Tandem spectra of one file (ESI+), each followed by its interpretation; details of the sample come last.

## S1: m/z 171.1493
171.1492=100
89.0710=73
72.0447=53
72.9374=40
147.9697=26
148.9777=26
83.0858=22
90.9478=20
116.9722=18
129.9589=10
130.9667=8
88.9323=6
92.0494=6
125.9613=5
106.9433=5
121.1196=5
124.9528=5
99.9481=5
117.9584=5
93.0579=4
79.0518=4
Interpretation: No confident match or formula. RT = 9.2 min

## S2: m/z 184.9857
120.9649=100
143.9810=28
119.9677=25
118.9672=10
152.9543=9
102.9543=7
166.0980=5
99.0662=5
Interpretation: Likely inorganic or metal-containing ion. Estimated probability 0.80. RT = 9.5 min

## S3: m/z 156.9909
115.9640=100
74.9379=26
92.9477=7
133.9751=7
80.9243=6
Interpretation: Likely inorganic or metal-containing ion. Estimated probability 0.80. RT = 9.6 min

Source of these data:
Mass spectrometer: Q Exactive
Run type: blank
Method: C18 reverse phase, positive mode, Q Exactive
Dataset: CMI - SEED - Cecum Metabolomics
Keywords: rat, cecum, SEED, CMI
